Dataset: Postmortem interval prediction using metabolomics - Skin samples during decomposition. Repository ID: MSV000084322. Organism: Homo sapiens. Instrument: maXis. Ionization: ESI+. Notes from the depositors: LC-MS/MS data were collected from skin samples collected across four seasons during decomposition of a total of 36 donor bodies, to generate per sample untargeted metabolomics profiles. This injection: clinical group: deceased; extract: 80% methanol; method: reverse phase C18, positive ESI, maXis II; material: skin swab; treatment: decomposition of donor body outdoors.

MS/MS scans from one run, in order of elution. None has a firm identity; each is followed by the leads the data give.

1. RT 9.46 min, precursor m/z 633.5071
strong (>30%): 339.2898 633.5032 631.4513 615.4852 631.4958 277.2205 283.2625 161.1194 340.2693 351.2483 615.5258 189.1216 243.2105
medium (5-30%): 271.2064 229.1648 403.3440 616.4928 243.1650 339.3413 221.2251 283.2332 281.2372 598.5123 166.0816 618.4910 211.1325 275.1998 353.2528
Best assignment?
Best ion formula, uncertain: C34H69N2O8+. This scan alone may not settle the call. (p = 0.69).
Peaks:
- 633.5032 C34H69N2O8+ (precursor)
- 403.3440 C23H47O5+
- 353.2528 C17H37O7+
- 351.2483 C16H35N2O6+
- 339.2898 C21H39O3+
- 283.2625 C18H35O2+
- 275.1998 C18H27O2+
- 271.2064 C19H27O+
- 243.2105 C18H27+
- 221.2251 C16H29+
- 211.1325 C12H19O3+
- 189.1216 C8H17N2O3+
Chance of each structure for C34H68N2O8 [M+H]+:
- rhizochalin, CC(N)C(O)CCCCCCCC(=O)CCCCCCCCCCCCCCC(OC1OC(CO)C(O)C(O)C1O)C(C)N 0.30
- CC(N)C(O)CCCCCCCCCCCCCCC(=O)CCCCCCCC(OC1OC(CO)C(O)C(O)C1O)C(C)N 0.03
- not listed 0.67

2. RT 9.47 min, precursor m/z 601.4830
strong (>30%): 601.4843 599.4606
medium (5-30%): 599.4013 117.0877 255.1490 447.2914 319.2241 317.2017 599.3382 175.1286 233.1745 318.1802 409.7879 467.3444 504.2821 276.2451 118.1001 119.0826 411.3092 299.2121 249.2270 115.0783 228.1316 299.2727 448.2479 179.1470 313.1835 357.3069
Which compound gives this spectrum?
Best ion formula, uncertain: C36H66NaO5+. Another ion of the same compound would help confirm this.

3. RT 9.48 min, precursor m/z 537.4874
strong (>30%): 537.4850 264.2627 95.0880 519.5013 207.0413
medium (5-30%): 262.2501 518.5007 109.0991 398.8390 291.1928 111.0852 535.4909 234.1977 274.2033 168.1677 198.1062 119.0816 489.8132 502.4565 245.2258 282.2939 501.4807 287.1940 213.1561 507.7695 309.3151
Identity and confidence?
Best ion formula, uncertain: C34H65O4+. Another ion of the same compound would help confirm this. Much of the strong signal is not assigned to this ion.

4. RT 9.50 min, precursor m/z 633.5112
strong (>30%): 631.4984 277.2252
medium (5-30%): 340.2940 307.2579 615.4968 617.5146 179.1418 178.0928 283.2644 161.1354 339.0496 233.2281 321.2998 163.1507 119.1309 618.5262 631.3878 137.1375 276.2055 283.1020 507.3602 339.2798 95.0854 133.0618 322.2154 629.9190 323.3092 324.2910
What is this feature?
Best ion formula, uncertain: C39H69O6+. This scan alone may not settle the call.

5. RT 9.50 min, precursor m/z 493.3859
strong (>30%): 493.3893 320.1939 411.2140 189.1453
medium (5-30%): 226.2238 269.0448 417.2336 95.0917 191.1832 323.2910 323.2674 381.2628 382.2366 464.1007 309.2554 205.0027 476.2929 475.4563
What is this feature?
Best ion formula, uncertain: C28H54NaO5+. This scan alone may not settle the call.

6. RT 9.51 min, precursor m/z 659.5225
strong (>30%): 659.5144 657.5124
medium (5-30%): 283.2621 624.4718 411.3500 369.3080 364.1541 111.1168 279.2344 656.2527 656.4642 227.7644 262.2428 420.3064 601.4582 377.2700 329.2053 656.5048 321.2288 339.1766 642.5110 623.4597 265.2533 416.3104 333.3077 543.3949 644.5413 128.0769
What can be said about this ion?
Best ion formula, uncertain: C39H72NaO6+. This scan alone may not settle the call.

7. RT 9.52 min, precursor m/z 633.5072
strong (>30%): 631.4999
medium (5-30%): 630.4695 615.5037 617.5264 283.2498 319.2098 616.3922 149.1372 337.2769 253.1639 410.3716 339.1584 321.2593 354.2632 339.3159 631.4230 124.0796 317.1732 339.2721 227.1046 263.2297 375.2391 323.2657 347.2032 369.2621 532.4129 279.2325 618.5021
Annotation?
Best ion formula, uncertain: C39H69O6+.

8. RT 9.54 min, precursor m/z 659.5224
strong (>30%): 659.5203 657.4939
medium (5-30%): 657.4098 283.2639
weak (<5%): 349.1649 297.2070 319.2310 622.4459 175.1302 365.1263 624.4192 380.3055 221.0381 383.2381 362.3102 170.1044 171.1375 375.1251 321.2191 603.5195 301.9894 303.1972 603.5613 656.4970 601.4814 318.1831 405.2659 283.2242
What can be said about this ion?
Best ion formula, uncertain: C39H72NaO6+. This scan alone may not settle the call.

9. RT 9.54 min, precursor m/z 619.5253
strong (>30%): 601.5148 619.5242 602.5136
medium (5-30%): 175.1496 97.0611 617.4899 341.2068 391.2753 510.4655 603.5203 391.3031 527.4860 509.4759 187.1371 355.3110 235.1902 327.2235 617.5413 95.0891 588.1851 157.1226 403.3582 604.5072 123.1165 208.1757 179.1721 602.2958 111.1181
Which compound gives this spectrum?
Best ion formula, uncertain: C39H71O5+. Much of the strong signal is not assigned to this ion.

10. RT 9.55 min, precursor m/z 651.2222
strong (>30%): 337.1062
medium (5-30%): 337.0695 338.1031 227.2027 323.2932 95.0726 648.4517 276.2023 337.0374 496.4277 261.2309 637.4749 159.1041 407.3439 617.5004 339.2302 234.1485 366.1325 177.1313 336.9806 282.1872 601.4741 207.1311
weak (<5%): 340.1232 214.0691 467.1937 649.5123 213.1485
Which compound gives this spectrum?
Ion formula C36H36NaO10+; adduct and structure open. This scan alone may not settle the call. (p = 0.94)

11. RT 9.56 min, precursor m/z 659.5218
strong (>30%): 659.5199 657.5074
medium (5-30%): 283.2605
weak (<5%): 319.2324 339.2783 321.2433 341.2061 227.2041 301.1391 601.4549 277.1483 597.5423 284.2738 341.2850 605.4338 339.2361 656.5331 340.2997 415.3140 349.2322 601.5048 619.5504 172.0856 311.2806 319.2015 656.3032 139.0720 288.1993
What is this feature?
Best ion formula, uncertain: C39H72NaO6+. This scan alone may not settle the call.

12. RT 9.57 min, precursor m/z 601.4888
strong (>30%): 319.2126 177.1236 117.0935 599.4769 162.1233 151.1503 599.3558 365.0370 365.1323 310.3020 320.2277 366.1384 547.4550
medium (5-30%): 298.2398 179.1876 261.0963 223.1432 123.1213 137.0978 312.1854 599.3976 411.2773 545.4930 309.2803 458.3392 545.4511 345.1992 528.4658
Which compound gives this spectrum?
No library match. No confident formula. Mass differences fit 3 H2O to 547.4550. Low-mass fragments fit 137.0978 C9H13O+.

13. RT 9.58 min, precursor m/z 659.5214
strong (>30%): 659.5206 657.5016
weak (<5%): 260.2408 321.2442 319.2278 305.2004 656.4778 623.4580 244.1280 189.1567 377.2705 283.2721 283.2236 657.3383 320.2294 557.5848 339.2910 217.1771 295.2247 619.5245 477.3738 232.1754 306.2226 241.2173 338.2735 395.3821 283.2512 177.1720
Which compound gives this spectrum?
Best ion formula, uncertain: C39H72NaO6+. This scan alone may not settle the call.

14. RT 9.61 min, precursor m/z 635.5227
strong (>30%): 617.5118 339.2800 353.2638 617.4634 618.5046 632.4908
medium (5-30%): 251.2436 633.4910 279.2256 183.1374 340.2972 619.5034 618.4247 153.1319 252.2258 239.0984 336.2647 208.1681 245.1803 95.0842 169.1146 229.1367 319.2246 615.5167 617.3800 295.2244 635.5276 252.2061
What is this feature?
Best ion formula, uncertain: C39H71O6+. This scan alone may not settle the call. Much of the strong signal is not assigned to this ion.

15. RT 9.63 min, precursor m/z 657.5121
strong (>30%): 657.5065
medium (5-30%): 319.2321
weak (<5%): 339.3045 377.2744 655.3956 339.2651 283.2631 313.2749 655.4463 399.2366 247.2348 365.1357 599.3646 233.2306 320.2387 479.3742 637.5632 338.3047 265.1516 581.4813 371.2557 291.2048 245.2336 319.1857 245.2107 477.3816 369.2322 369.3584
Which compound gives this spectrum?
Best ion formula, uncertain: C39H70NaO6+. Another ion of the same compound would help confirm this.
